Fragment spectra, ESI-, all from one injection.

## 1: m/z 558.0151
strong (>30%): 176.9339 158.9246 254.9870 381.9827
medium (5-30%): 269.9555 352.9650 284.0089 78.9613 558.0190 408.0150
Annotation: Likely inorganic or metal-containing ion. Confidence 0.80. It comes off at 486 s.

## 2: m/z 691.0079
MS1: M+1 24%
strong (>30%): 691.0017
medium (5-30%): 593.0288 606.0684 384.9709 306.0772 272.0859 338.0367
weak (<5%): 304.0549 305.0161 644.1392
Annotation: Ion formula probably C17H20F3N2O20P2-. Another ion of the same compound would help confirm this. It comes off at 486 s.

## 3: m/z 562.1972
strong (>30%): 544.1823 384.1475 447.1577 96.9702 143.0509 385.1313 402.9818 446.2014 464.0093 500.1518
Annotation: Precursor loses H2O to 544.1823. It comes off at 487 s.

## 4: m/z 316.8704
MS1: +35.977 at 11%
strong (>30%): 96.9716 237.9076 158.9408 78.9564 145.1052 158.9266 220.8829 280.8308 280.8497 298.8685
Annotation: Likely inorganic or metal-containing ion. Confidence 0.65. It comes off at 487 s.

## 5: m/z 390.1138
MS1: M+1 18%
strong (>30%): 128.0358 [C5H6NO3-] 127.0504 [C5H7N2O2-]
medium (5-30%): 274.0995 238.0832 [C10H12N3O4-] 132.0318 146.0427 115.0029 [C4H3O4-] 199.0732 [C8H11N2O4-] 243.0631 [C9H11N2O6-] 145.0612 [C5H9N2O3-]
Annotation: Likely formula C14H21N3O10 ([M-H]-, ion C14H20N3O10-). Confidence 0.93. It comes off at 487 s.
Ranked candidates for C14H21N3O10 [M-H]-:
  Glu-Glu-Asp, NC(CCC(=O)O)C(=O)NC(CCC(=O)O)C(=O)NC(CC(=O)O)C(=O)O, p=20%
  something else, p=80%

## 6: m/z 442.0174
strong (>30%): 158.9231 150.0467 78.9602 [O3P-] 344.0417 [C10H11N5O7P- (H3PO4 lost)] 128.0358 [C5H6NO3-] 424.0068 [C10H12N5O10P2- (H2O lost)]
medium (5-30%): 408.0098 442.0114 [C10H14N5O11P2- (precursor)] 127.0551 238.0789
Annotation: Composition C10H14N5O11P2-; not identified further. This scan alone may not settle the call. Confidence 0.98. It comes off at 487 s.

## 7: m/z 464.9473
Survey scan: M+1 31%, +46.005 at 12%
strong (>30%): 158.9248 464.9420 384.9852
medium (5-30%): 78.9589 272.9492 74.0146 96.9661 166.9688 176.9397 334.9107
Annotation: Likely inorganic or metal-containing ion. Confidence 0.65. It comes off at 487 s.

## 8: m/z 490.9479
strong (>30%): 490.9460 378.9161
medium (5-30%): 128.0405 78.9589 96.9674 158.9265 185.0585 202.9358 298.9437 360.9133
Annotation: Likely inorganic or metal-containing ion. Confidence 0.65. The spectrum may be mixed. It comes off at 488 s.

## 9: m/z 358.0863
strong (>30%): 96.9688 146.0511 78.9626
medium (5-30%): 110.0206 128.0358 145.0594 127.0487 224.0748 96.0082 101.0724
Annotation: Ion formula probably C13H16N3O9-. Another ion of the same compound would help confirm this. Much of the strong signal is not assigned to this ion. It comes off at 488 s.

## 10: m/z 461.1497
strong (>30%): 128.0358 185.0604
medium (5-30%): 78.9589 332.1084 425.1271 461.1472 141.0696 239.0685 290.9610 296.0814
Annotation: Precursor loses 2 H2O to 425.1271, C5H7NO3 to 332.1084. It comes off at 489 s.

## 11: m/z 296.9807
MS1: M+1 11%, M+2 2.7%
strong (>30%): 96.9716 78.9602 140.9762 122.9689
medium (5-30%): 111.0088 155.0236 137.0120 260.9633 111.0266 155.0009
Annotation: Likely inorganic or metal-containing ion. Confidence 0.80. It comes off at 489 s.

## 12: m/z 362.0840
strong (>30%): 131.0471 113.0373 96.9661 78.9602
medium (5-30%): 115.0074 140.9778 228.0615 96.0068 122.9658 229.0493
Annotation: Composition C12H16N3O10-; not identified further. This scan alone may not settle the call. Much of the strong signal is not assigned to this ion. It comes off at 489 s.

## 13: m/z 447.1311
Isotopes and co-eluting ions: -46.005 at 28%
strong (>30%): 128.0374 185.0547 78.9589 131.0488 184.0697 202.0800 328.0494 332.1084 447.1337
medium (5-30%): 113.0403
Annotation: Not annotated. It comes off at 489 s.

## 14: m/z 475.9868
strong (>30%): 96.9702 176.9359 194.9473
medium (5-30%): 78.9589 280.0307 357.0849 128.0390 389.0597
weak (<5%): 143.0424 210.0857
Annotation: Likely inorganic or metal-containing ion. Confidence 0.80. It comes off at 489 s.

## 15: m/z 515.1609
strong (>30%): 128.0326 239.0663 [C10H11N2O5-] 515.1609 [C20H27N4O12- (precursor)] 497.1645
medium (5-30%): 176.9341 96.9661 158.9301 194.9453 497.1363 280.0284
Annotation: Likely formula C20H28N4O12 ([M-H]-, ion C20H27N4O12-). This scan alone may not settle the call. Confidence 0.79. It comes off at 489 s.
Ranked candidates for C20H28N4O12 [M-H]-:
  O=C(O)CCC(NC(=O)C(CCC(=O)O)NC(=O)C(CCC(=O)O)NC(=O)C1CCC(=O)N1)C(=O)O (in silico), p=10%
  O=C(O)CCC1NC(=O)C(CCC(=O)O)NC(=O)C(CCC(=O)O)NC(=O)C(CCC(=O)O)NC1=O (in silico), p=5%
  something else, p=85%

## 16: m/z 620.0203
strong (>30%): 620.0162 [C15H21N5O16P3- (precursor)] 408.0068
medium (5-30%): 402.9986 602.0145 487.9618 272.9583 522.0438 [C15H18N5O12P2- (H3PO4 lost)] 484.9680 158.9248 505.9725
Annotation: Likely formula C15H22N5O16P3 ([M-H]-, ion C15H21N5O16P3-). Confidence 0.82. It comes off at 489 s.
Ranked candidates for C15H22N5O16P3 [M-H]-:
  ADP-ribose 1"-2" cyclic phosphate, Nc1ncnc2c1ncn2C1OC(COP(=O)(O)OP(=O)(O)OCC2OC3OP(=O)(O)OC3C2O)C(O)C1O, p=38%
  2'-phospho-cyclic ADP-ribose, Nc1c2ncn3c2nc[n+]1C1OC(COP(=O)(O)OP(=O)([O-])OCC2OC3C(OP(=O)(O)O)C2O)C(O)C1O, p=13%
  Nc1ncnc2c1ncn2C1OC(COP(=O)(O)OP(=O)(O)OCC2OCC(O)=C2O)C(O)C1OP(=O)(O)O, p=5%
  N=c1c2ncn3c2ncn1C1OC(COP(=O)(O)OP(=O)(O)OP(=O)(O)OCC2OC3C(O)C2O)C(O)C1O, p=3%
  something else, p=41%

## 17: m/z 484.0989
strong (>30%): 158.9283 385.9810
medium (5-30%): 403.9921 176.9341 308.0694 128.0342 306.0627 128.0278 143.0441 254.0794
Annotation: Likely inorganic or metal-containing ion. Confidence 0.80. The spectrum may be mixed. It comes off at 491 s.

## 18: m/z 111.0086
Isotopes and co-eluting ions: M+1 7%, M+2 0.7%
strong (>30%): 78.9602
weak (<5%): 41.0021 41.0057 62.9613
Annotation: Composition C5H3O3-; not identified further. Much of the strong signal is not assigned to this ion. It comes off at 491 s.

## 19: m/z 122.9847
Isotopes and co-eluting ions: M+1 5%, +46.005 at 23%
strong (>30%): 78.9539 78.9601 [O3P- (C2H4O lost)]
Annotation: Likely formula C2H5O4P ([M-H]-, ion C2H4O4P-). This scan alone may not settle the call. Confidence 0.77. It comes off at 492 s.
Ranked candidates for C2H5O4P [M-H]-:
  phosphonoacetaldehyde, O=CCP(=O)(O)O, p=25%
  oxiran-2-ylphosphonic acid, O=P(O)(O)C1CO1, p=3%
  something else, p=72%

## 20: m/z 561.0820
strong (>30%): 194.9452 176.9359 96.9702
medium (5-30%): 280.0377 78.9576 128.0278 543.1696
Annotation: Likely inorganic or metal-containing ion. Confidence 0.80. It comes off at 492 s.

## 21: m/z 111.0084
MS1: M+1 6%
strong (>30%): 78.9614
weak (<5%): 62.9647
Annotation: Likely formula C5H4O3 ([M-H]-, ion C5H3O3-). Much of the strong signal is not assigned to this ion. It comes off at 492 s.

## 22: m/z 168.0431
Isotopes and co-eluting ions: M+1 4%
strong (>30%): 78.9576 [O3P- (C4H11NO lost)]
Annotation: Likely formula C4H12NO4P ([M-H]-, ion C4H11NO4P-). This scan alone may not settle the call. Confidence 0.92. It comes off at 492 s.
Ranked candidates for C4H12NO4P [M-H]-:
  Demanyl phosphate, CN(C)CCOP(=O)(O)O, p=31%
  2-(ethylamino)ethyl dihydrogen phosphate, CCNCCOP(=O)(O)O, p=5%
  something else, p=64%

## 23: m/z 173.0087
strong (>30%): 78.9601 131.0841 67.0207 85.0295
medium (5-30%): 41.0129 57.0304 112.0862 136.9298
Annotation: Composition C6H5O6-; not identified further. Another ion of the same compound would help confirm this. Much of the strong signal is not assigned to this ion. It comes off at 493 s.

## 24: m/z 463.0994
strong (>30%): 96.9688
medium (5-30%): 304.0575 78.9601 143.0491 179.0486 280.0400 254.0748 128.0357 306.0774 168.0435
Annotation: Unassigned. It comes off at 493 s.

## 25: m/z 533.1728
strong (>30%): 533.1721 [C20H29N4O13- (precursor)] 96.9688 404.1304 [C15H22N3O10-] 128.0421 239.0619
medium (5-30%): 257.0782 [C10H13N2O6-] 386.1134 78.9626 275.0912 350.0910 [C9H20NO13-]
Annotation: Ion formula probably C20H29N4O13-. Another ion of the same compound would help confirm this. Confidence 0.63. It comes off at 493 s.

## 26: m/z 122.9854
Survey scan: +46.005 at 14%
strong (>30%): 78.9601 [O3P- (C2H4O lost)]
medium (5-30%): 62.9680
Annotation: Likely formula C2H5O4P ([M-H]-, ion C2H4O4P-). Confidence 0.98. It comes off at 493 s.
Ranked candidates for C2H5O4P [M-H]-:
  1-hydroxyethenylphosphonic acid, C=C(O)P(=O)(O)O, p=18%
  phosphonoacetaldehyde, O=CCP(=O)(O)O, p=18%
  oxiran-2-ylphosphonic acid, O=P(O)(O)C1CO1, p=10%
  something else, p=54%

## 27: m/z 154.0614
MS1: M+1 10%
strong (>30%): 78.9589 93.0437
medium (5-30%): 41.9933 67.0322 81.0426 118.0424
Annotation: Composition C6H8N3O2-; not identified further. This scan alone may not settle the call. Much of the strong signal is not assigned to this ion. It comes off at 493 s.

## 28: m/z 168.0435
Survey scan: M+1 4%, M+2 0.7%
strong (>30%): 78.9589 [O3P- (C4H11NO lost)]
Annotation: Likely formula C4H12NO4P ([M-H]-, ion C4H11NO4P-). Confidence 0.98. It comes off at 494 s.
Ranked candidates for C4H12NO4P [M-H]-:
  Demanyl phosphate, CN(C)CCOP(=O)(O)O, p=34%
  2-(ethylamino)ethyl dihydrogen phosphate, CCNCCOP(=O)(O)O, p=5%
  something else, p=61%

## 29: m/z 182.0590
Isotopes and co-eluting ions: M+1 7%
strong (>30%): 78.9589 [O3P-]
Annotation: Likely formula C5H14NO4P ([M-H]-, ion C5H13NO4P-). Class: Organic phosphoric acids and derivatives. Confidence 0.98. It comes off at 494 s.
Ranked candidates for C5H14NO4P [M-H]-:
  2-(propylamino)ethyl dihydrogen phosphate, CCCNCCOP(=O)(O)O (in silico), p=7%
  Phosphocholine, C[N+](C)(C)CCOP(=O)([O-])O, p=6%
  something else, p=87%

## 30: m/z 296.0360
strong (>30%): 87.0078 [C3H3O3-] 111.0087 [C5H3O3-]
medium (5-30%): 85.0334 175.0197 67.0207 112.0118 120.0138
weak (<5%): 57.0325 78.9614 96.9702
Annotation: [M-H]- of C8H15N3O5S2; probably Cystinylglycine, NC(CSSCC(N)C(=O)NCC(=O)O)C(=O)O or a near isomer. This scan alone may not settle the call. Confidence 0.71. The spectrum may be mixed. It comes off at 494 s.
Ranked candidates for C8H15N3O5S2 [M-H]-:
  Cystinylglycine, NC(CSSCC(N)C(=O)NCC(=O)O)C(=O)O, p=71%
  something else, p=29%

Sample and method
Species: Homo sapiens
MS platform: ABI Sciex 6600 TripleTOF
Preparation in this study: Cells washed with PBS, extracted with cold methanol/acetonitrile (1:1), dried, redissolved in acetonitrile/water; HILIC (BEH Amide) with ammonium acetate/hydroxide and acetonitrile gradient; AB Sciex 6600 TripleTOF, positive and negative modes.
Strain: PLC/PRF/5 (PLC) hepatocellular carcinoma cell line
Material: Cultured cells
Genotype: circLARP2 knockout
Sample: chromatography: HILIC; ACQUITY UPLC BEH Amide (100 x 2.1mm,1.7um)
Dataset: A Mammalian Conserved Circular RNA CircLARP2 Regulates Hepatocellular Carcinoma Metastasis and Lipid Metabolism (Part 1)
